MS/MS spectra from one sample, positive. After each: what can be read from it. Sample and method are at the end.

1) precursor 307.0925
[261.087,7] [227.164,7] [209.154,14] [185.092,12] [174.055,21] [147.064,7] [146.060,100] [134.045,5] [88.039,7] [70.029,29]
Tentatively 2-oxindole-3-acetyl-aspartic acid, O=C(O)CC(NC(=O)CC1C(=O)Nc2ccccc21)C(=O)O (C14H14N2O6, [M+H]+). Likely class: Carboxylic acids and derivatives. (p = 0.64). tR 119 s.
Structure candidates for C14H14N2O6 [M+H]+, most likely first: 2-oxindole-3-acetyl-aspartic acid, O=C(O)CC(NC(=O)CC1C(=O)Nc2ccccc21)C(=O)O: 0.64; none of these: 0.36
Peak assignments: 70.029: C3H4NO+; 88.039: C3H6NO2+; 134.045: C4H8NO4+ (loss of C10H7NO2); 146.060: C9H8NO+ (loss of C5H7NO5); 174.055: C10H8NO2+ (loss of C4H7NO4); 261.087: C13H13N2O4+ (loss of CH2O2)

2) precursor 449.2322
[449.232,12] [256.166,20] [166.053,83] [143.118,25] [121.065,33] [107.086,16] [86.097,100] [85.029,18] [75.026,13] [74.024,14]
Low-mass fragments fit 143.118 C7H15N2O+, 121.065 C8H9O+, 107.086 C8H11+, 86.097 C5H12N+, 85.029 C4H5O2+, 74.024 C2H4NO2+. Possible markers: 86.097 (leucine or isoleucine immonium). Ranked ion formulas (unconfirmed): C20H37N2O7S+, score 0.17. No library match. tR 120 s.

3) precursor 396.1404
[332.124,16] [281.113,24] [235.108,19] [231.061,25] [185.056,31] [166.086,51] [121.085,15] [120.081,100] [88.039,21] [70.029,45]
Tentatively Asp-Asp-Phe, NC(CC(=O)O)C(=O)NC(CC(=O)O)C(=O)NC(Cc1ccccc1)C(=O)O or a related isomer (C17H21N3O8, [M+H]+). (p = 0.51). tR 125 s.
Structure candidates for C17H21N3O8 [M+H]+, most likely first: NC(CC(=O)NC(CC(=O)O)C(=O)NC(Cc1ccccc1)C(=O)O)C(=O)O: 0.20; Asp-Asp-Phe, NC(CC(=O)O)C(=O)NC(CC(=O)O)C(=O)NC(Cc1ccccc1)C(=O)O: 0.16; none of these: 0.64
Peak assignments: 70.029: C3H4NO+; 88.039: C3H6NO2+; 120.081: C8H10N+; 166.086: C9H12NO2+; 185.056: C7H9N2O4+; 231.061: C8H11N2O6+ (loss of C9H11NO2); 235.108: C12H15N2O3+ (loss of C5H7NO5); 281.113: C13H17N2O5+ (loss of C4H5NO3); 332.124: C16H18N3O5+ (loss of CH2O2 + H2O)

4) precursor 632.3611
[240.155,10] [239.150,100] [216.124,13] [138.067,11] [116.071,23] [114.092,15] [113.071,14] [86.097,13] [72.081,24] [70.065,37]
Ion C27H50N7O10+, likely [M+H]+ of C27H49N7O10; structure open. (p = 0.73). tR 129 s.
Peak assignments: 70.065: C4H8N+; 72.081: C4H10N+; 86.097: C5H12N+; 113.071: C5H9N2O+; 114.092: C6H12NO+; 116.071: C5H10NO2+; 138.067: C6H8N3O+; 239.150: C11H19N4O2+

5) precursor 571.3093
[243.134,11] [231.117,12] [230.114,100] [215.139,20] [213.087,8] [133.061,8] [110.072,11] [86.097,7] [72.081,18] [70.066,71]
Low-mass fragments fit 110.072 C5H8N3+, 86.097 C5H12N+, 72.081 C4H10N+, 70.066 C4H8N+. Possible markers: 70.066 (proline immonium). Ranked ion formulas (unconfirmed): C25H43N6O9+, score 0.25. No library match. tR 132 s.

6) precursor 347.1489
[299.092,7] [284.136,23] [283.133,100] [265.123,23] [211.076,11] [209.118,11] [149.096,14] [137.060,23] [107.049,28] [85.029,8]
Ion C19H23O6+, likely [M+H]+ of C19H22O6; structure open. (p = 0.76). tR 154 s.
Peak assignments: 85.029: C4H5O2+; 107.049: C7H7O+; 137.060: C8H9O2+; 149.096: C10H13O+ (loss of C9H10O5); 209.118: C12H17O3+ (loss of C7H6O3); 211.076: C14H11O2+ (loss of C5H12O4); 265.123: C18H17O2+ (loss of CH6O4); 283.133: C18H19O3+ (loss of CH2O2 + H2O); 299.092: C17H15O5+ (loss of C2H8O)

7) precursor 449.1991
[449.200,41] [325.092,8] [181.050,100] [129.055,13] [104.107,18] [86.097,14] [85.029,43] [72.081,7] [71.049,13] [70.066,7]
Low-mass fragments fit 129.055 C6H9O3+, 104.107 C5H14NO+, 86.097 C5H12N+, 85.029 C4H5O2+, 72.081 C4H10N+, 71.049 C4H7O+, 70.066 C4H8N+. Possible markers: 104.107 (choline). Formula: undetermined. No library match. tR 160 s.

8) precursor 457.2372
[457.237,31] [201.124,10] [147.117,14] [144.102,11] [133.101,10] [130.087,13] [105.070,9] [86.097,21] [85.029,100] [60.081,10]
Ranked ion formulas (unconfirmed): C22H37N2O6S+, score 0.63. Assuming C22H37N2O6S+: fragments: 201.124 C9H17N2O3+, 147.117 C11H15+, 144.102 C7H14NO2+, 133.101 C10H13+, 130.087 C6H12NO2+, 105.070 C8H9+, 86.097 C5H12N+, 85.029 C4H5O2+, 60.081 C3H10N+. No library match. tR 173 s.

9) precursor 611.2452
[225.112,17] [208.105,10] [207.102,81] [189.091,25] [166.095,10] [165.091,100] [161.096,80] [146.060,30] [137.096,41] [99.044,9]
Tentatively CC(=CC=CCC(C)C(O)CC(=O)O)C(=O)OCC1OC(OC2(C(=O)O)CC(=O)Nc3ccccc32)C(O)C(O)C1O or a related isomer (C28H35NO13, [M+NH4]+). (p = 0.52). tR 180 s.
Structure candidates for C28H35NO13 [M+NH4]+, most likely first: CC(=CC=CCC(C)C(O)CC(=O)O)C(=O)OCC1OC(OC2(C(=O)O)CC(=O)Nc3ccccc32)C(O)C(O)C1O: 0.40; none of these: 0.60
Peak assignments: 99.044: C5H7O2+; 137.096: C9H13O+; 146.060: C9H8NO+; 161.096: C11H13O+; 165.091: C10H13O2+; 189.091: C12H13O2+; 207.102: C12H15O3+; 225.112: C12H17O4+

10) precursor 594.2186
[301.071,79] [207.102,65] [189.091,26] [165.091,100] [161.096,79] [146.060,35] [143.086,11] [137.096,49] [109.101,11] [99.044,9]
Likely CC(=CC=CCC(C)C(O)CC(=O)O)C(=O)OCC1OC(OC2(C(=O)O)CC(=O)Nc3ccccc32)C(O)C(O)C1O or a close isomer (C28H35NO13, [M+H]+). (p = 0.72). tR 180 s.
Structure candidates for C28H35NO13 [M+H]+, most likely first: CC(=CC=CCC(C)C(O)CC(=O)O)C(=O)OCC1OC(OC2(C(=O)O)CC(=O)Nc3ccccc32)C(O)C(O)C1O: 0.72; none of these: 0.28
Peak assignments: 99.044: C5H7O2+; 109.101: C8H13+; 137.096: C9H13O+; 143.086: C11H11+; 146.060: C9H8NO+; 161.096: C11H13O+; 165.091: C10H13O2+; 189.091: C12H13O2+; 207.102: C12H15O3+; 301.071: C16H13O6+

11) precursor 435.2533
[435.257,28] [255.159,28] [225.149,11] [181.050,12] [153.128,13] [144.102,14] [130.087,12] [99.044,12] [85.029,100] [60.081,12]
Low-mass fragments fit 153.128 C10H17O+, 144.102 C7H14NO2+, 130.087 C6H12NO2+, 99.044 C5H7O2+, 85.029 C4H5O2+, 60.081 C3H10N+. Possible markers: 85.029 (the acylcarnitine marker). Formula: undetermined. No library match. tR 186 s.

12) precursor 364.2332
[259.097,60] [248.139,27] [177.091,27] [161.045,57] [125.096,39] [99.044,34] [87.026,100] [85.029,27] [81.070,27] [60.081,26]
Ion formula C17H34NO7+; adduct and structure open. This ion alone may not settle the call. (p = 0.95). tR 187 s.
Peak assignments: 60.081: C3H10N+; 81.070: C6H9+; 85.029: C4H5O2+; 99.044: C5H7O2+; 125.096: C8H13O+; 161.045: C6H9O5+; 177.091: C11H13O2+ (loss of C6H21NO5)

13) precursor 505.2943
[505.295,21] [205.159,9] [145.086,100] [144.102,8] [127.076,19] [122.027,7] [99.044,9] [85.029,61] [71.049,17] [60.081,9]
Low-mass fragments fit 145.086 C7H13O3+, 144.102 C7H14NO2+, 127.076 C7H11O2+, 99.044 C5H7O2+, 85.029 C4H5O2+, 71.049 C4H7O+, 60.081 C3H10N+. Possible markers: 85.029 (the acylcarnitine marker). Ranked ion formulas (unconfirmed): C24H45N2O7S+, score 0.33. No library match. tR 190 s.

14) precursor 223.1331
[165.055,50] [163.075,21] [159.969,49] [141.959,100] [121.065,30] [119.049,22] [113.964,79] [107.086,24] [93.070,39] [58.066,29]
Ion C13H19O3+, likely [M+H]+ of C13H18O3; structure open. Much of the strong signal is not assigned to this ion. tR 196 s.

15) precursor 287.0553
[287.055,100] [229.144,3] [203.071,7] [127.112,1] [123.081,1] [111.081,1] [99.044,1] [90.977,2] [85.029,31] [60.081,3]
Best ion formula, uncertain: C15H11O6+. (p = 0.57). tR 210 s.
Peak assignments: 85.029: C4H5O2+; 203.071: C12H11O3+ (loss of C3O3); 287.055: precursor

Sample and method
Source: Homo sapiens
Acquired on: Q Exactive
Study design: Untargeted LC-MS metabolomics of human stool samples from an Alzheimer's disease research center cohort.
Material: stool
Title: U19 Stanford ADRC Samples
MassIVE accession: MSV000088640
